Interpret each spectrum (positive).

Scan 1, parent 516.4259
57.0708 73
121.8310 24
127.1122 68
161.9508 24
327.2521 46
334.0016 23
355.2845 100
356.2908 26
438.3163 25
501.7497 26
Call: The ion is C29H58NO6+. A better scan would help confirm this. Retention time: 30.3 min. Collision energy 30.

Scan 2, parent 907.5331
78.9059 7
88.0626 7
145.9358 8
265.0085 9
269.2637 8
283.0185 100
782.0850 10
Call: The ion is C47H81NaO13P+. A better scan would help confirm this. Retention time: 31.1 min. Collision energy 30.

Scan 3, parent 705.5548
236.2375 100 C16H30N+
237.2410 15
327.8186 10
352.3211 19 C22H42NO2+
400.3413 9
516.5175 14
546.5250 62 C36H68NO2+
547.5272 20
564.5354 37 C36H70NO3+
565.5372 19
Call: A weak lead: PE-Cer 36:1;O3, C38H77N2O7P, [M+H]+. Confidence 0.65. Retention time: 33.9 min. Collision energy 30.

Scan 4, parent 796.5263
71.0728 11
86.0972 27 C5H12N+
98.0806 12
162.9562 100 C2H5KO4P+
275.7990 13
460.9026 15
604.0860 16
664.1313 20
741.6949 19
776.8821 16
Call: A weak lead: PC 34:2, C42H80NO8P, [M+K]+. Another ion of the same compound would help confirm this. Confidence 0.50. Retention time: 33.0 min. Collision energy 30.

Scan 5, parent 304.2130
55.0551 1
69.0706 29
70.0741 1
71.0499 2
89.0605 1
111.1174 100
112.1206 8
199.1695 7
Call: Unassigned. The spectrum may be mixed. Retention time: 16.1 min. Collision energy 30.

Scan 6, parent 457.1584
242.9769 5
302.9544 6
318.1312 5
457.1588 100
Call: Best ion formula, uncertain: C21H26N2NaO8+. Another ion of the same compound would help confirm this. Retention time: 33.1 min. Collision energy 30.

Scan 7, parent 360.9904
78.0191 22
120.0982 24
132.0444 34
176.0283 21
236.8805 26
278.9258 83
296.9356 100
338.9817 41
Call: Reads as inorganic or metal-containing ion. Confidence 0.80. Retention time: 28.3 min. Collision energy 30.

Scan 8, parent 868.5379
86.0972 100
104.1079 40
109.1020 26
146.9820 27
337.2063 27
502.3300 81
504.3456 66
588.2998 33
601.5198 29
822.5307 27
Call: Not annotated. Retention time: 33.4 min. Collision energy 30.

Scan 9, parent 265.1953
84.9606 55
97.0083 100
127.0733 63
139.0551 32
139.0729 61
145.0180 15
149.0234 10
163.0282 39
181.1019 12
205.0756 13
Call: Unknown. Retention time: 20.6 min. Collision energy 30.

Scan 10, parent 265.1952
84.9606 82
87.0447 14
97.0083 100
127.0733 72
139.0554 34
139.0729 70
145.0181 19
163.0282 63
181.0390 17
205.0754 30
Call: No annotation. The spectrum may be mixed. Retention time: 25.7 min. Collision energy 30.

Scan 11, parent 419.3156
56.9891 17
57.0706 42 C4H9+
71.0863 89 C5H11+
85.1017 42 C6H13+
90.9773 28
149.0243 100 C8H5O3+
188.9575 27
219.0548 22
389.9296 23
395.1599 24
Call: Likely formula C26H42O4 ([M+H]+, ion C26H43O4+). Likely class: Benzene and substituted derivatives. Confidence 0.94. Retention time: 21.0 min. Collision energy 30.
Structure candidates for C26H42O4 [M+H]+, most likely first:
Diisononyl phthalate, CC(C)CCCCCCOC(=O)c1ccccc1C(=O)OCCCCCCC(C)C, p=0.30
Bis(3,5,5-trimethylhexyl) phthalate, CC(CCOC(=O)c1ccccc1C(=O)OCCC(C)CC(C)(C)C)CC(C)(C)C, p=0.05
bis(2,4-dimethylheptyl) benzene-1,2-dicarboxylate, CCCC(C)CC(C)COC(=O)c1ccccc1C(=O)OCC(C)CC(C)CCC, p=0.03
not listed, p=0.62

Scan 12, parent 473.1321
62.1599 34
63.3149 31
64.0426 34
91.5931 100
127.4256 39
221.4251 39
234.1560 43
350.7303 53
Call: The ion is C21H26KN2O8+. Another ion of the same compound would help confirm this. Much of the strong signal is not assigned to this ion. Retention time: 15.2 min. Collision energy 30.

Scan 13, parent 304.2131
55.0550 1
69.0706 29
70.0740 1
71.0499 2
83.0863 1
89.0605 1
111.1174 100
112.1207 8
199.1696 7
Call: Unassigned. The spectrum may be mixed. Retention time: 19.3 min. Collision energy 30.

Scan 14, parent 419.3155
57.0707 40 C4H9+
71.0863 100 C5H11+
85.1015 61 C6H13+
108.1298 25
149.0239 98 C8H5O3+
Call: Likely formula C26H42O4 ([M+H]+, ion C26H43O4+). Likely class: Benzene and substituted derivatives. Confidence 0.97. Retention time: 17.3 min. Collision energy 30.
Structure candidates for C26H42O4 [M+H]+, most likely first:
Diisononyl phthalate, CC(C)CCCCCCOC(=O)c1ccccc1C(=O)OCCCCCCC(C)C, p=0.30
Bis(3,5,5-trimethylhexyl) phthalate, CC(CCOC(=O)c1ccccc1C(=O)OCCC(C)CC(C)(C)C)CC(C)(C)C, p=0.05
bis(2,4-dimethylheptyl) benzene-1,2-dicarboxylate, CCCC(C)CC(C)COC(=O)c1ccccc1C(=O)OCC(C)CC(C)CCC, p=0.03
not listed, p=0.62

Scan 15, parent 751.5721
82.9613 22
86.0972 48 C5H12N+
146.9820 42 C2H5NaO4P+
249.1847 22 C16H25O2+
467.8299 23
498.5773 22
505.5665 26
568.5095 100
569.5096 61
630.0353 23
Call: Best ion formula, uncertain: C41H81N2NaO6P+. Confidence 0.52. Retention time: 33.5 min. Collision energy 30.

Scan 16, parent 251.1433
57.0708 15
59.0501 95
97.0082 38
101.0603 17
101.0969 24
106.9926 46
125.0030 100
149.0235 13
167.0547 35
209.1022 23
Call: Unknown. The spectrum may be mixed. Retention time: 29.4 min. Collision energy 30.

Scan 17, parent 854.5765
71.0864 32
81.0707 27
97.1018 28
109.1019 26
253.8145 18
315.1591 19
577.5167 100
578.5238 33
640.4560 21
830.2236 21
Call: The ion is C43H85NO13P+. A better scan would help confirm this. Retention time: 32.5 min. Collision energy 30.

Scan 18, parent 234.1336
89.0605 5 C4H9O2+
101.0604 7 C5H9O2+
111.0448 15 C6H7O2+
129.0548 9 C6H9O3+
155.0706 25 C8H11O3+ (C2H9NO2 lost)
173.0812 47 C8H13O4+ (C2H7NO lost)
174.0843 5
193.9304 6
217.1073 100 C10H17O5+ (NH3 lost)
218.1104 13
Call: [M+NH4]+ of C10H16O5; probably Lactone G (AA-DEG), O=C1CCCCC(=O)OCCOCCO1 or a near isomer. Confidence 0.81. Retention time: 22.0 min. Collision energy 30.
Structure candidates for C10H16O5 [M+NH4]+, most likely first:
Lactone G (AA-DEG), O=C1CCCCC(=O)OCCOCCO1, p=0.42
not listed, p=0.58

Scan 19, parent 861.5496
67.0549 59 C5H7+
69.0704 26 C5H9+
81.0707 78 C6H9+
83.0860 21 C6H11+
95.0862 59 C7H11+
109.1018 20 C8H13+
121.1017 17 C9H13+
123.1179 25 C9H15+
601.5228 100
602.5181 38
Call: The ion is C45H82O13P+. Likely class: Glycerophospholipids. Confidence 0.98. Retention time: 31.3 min. Collision energy 30.

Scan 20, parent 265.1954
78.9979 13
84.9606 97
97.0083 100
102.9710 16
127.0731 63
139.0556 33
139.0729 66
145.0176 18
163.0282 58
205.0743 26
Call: No annotation. The spectrum may be mixed. Retention time: 28.4 min. Collision energy 30.

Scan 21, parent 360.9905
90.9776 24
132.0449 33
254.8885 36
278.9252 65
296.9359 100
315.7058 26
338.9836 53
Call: Reads as inorganic or metal-containing ion. Confidence 0.80. Retention time: 30.3 min. Collision energy 30.

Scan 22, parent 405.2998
57.0707 50 C4H9+
71.0864 100 C5H11+
85.1017 22 C6H13+
149.0236 47 C8H5O3+
345.6525 14
Call: Likely formula C25H40O4 ([M+H]+, ion C25H41O4+). Confidence 0.96. Retention time: 24.5 min. Collision energy 30.
Structure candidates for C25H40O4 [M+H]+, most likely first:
1-O-heptyl 2-O-(8-methylnonyl) benzene-1,2-dicarboxylate, CCCCCCCOC(=O)c1ccccc1C(=O)OCCCCCCCC(C)C, p=0.20
CC(C)CCCCCCCOC(=O)c1ccccc1C(=O)OCCCCC(C)C (in silico), p=0.10
CC(C)CCCCCCOC(=O)c1ccccc1C(=O)OCCCCCC(C)C, p=0.05
CCCCCCCCCCOC(=O)c1ccccc1C(=O)OC(C(C)C)C(C)C, p=0.04
not listed, p=0.61

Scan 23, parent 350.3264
57.0707 34 C4H9+
71.0862 50 C5H11+
85.1019 21 C6H13+
89.0605 98
90.9772 30
133.0861 24
151.0968 100 C6H15O4+
250.9790 20
266.9755 32
309.0218 31
Call: [M+NH4]+ of C19H40O4; a weak lead is 2-[2-(2-tridecoxyethoxy)ethoxy]ethanol, CCCCCCCCCCCCCOCCOCCOCCO or something close to it. Confidence 0.53. Retention time: 14.0 min. Collision energy 30.
Structure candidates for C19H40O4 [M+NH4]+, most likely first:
2-[2-(2-tridecoxyethoxy)ethoxy]ethanol, CCCCCCCCCCCCCOCCOCCOCCO, p=0.53
2-[2-[2-(11-methyldodecoxy)ethoxy]ethoxy]ethanol, CC(C)CCCCCCCCCCOCCOCCOCCO, p=0.07
not listed, p=0.40

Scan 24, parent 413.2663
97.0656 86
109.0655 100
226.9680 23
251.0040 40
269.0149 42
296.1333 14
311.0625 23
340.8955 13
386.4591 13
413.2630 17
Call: Best ion formula, uncertain: C24H38NaO4+. The call may need more than this one scan. The spectrum may be mixed. Retention time: 32.9 min. Collision energy 30.

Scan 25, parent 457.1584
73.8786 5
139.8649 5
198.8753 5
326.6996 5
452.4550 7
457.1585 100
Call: The ion is C21H26N2NaO8+. Another ion of the same compound would help confirm this. Retention time: 20.0 min. Collision energy 30.

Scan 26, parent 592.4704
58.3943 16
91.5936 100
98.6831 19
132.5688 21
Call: The ion is C34H67KNO4+. Another ion of the same compound would help confirm this. Much of the strong signal is not assigned to this ion. Retention time: 33.7 min. Collision energy 30.

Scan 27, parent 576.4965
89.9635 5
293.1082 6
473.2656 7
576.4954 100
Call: The ion is C34H67NNaO4+. Another ion of the same compound would help confirm this. Retention time: 33.7 min. Collision energy 30.

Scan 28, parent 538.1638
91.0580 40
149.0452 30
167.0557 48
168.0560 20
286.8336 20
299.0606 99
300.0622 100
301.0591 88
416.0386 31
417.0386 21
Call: Not annotated. Retention time: 33.9 min. Collision energy 30.

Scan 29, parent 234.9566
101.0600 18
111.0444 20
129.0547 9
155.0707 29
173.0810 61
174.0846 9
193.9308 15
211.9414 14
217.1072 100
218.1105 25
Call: No annotation. Retention time: 18.9 min. Collision energy 30.

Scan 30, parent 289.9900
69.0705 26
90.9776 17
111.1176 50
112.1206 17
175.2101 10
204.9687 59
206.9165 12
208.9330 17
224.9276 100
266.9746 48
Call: Reads as inorganic or metal-containing ion. Confidence 0.80. Retention time: 18.9 min. Collision energy 30.

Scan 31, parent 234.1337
89.0604 5 C4H9O2+
101.0602 10 C5H9O2+
111.0446 14 C6H7O2+
155.0706 23 C8H11O3+ (C2H9NO2 lost)
173.0813 53 C8H13O4+ (C2H7NO lost)
193.9308 9
199.0962 5 C10H15O4+ (H2O + NH3 lost)
211.9412 10
217.1074 100 C10H17O5+ (NH3 lost)
218.1106 9
Call: [M+NH4]+ of C10H16O5; probably Lactone G (AA-DEG), O=C1CCCCC(=O)OCCOCCO1 or a near isomer. Confidence 0.80. Retention time: 15.8 min. Collision energy 30.
Structure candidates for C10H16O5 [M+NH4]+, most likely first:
Lactone G (AA-DEG), O=C1CCCCC(=O)OCCOCCO1, p=0.41
not listed, p=0.59

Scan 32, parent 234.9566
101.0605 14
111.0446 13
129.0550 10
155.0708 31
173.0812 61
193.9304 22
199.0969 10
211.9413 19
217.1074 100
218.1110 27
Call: Unassigned. Retention time: 13.7 min. Collision energy 30.

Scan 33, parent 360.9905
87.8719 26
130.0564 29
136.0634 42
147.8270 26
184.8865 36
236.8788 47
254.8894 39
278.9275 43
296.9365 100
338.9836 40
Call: Reads as inorganic or metal-containing ion. Confidence 0.65. Retention time: 32.4 min. Collision energy 30.

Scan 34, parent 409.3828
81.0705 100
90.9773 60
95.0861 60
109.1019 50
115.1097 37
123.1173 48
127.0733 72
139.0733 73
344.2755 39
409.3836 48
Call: Best ion formula, uncertain: C30H49+. Retention time: 31.4 min. Collision energy 30.

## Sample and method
Species named by the depositors: Reticulitermes speratus
Instrument: Q Exactive
This injection: isolate: SQMC_MT548; tissue: Secondary queen midgut content; sex: female; organism: Reticulitermes speratus
